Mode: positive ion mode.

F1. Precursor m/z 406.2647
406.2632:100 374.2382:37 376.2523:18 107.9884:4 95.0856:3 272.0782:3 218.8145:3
Best ion formula, uncertain: C22H38NaO5+. What was isolated is the M+1 isotope of that ion. Observed at 8.1 min.

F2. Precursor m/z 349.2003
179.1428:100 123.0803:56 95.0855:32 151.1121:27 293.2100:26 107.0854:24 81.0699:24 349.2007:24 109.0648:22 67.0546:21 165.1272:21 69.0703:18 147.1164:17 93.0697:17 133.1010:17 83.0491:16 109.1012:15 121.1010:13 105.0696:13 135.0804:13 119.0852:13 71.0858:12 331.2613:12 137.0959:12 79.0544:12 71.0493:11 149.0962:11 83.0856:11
C18H30NaO5+; most likely C18H30O5 as [M+Na]+. No structure assigned. Observed at 8.1 min.
Peak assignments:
349.2007 precursor
179.1428 C12H19O+
165.1272 C11H17O+
151.1121 C10H15O+
149.0962 C10H13O+
147.1164 C11H15+
137.0959 C9H13O+
123.0803 C8H11O+
119.0852 C9H11+
109.1012 C8H13+
109.0648 C7H9O+
107.0854 C8H11+
105.0696 C8H9+
95.0855 C7H11+
93.0697 C7H9+
83.0856 C6H11+
83.0491 C5H7O+
81.0699 C6H9+
79.0544 C6H7+
71.0858 C5H11+
71.0493 C4H7O+
69.0703 C5H9+
67.0546 C5H7+

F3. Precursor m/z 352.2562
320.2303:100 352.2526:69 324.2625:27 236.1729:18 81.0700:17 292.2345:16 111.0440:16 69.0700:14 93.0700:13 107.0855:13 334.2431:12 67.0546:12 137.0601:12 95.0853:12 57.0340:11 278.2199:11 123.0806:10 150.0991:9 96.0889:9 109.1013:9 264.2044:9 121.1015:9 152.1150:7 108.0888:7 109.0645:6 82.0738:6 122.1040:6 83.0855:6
Mass differences fit CH4O to 320.2303, C2H4O2 to 292.2345. Low-mass fragments fit 137.0601 C8H9O2+, 123.0806 C8H11O+, 111.0440 C6H7O2+, 109.1013 C8H13+, 109.0645 C7H9O+, 107.0855 C8H11+, 95.0853 C7H11+, 93.0700 C7H9+, 83.0855 C6H11+, 81.0700 C6H9+, 69.0700 C5H9+, 67.0546 C5H7+, 57.0340 C3H5O+. Observed at 8.0 min.

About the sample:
Source given for the study: environmental samples
Instrument: Q Exactive
Preparation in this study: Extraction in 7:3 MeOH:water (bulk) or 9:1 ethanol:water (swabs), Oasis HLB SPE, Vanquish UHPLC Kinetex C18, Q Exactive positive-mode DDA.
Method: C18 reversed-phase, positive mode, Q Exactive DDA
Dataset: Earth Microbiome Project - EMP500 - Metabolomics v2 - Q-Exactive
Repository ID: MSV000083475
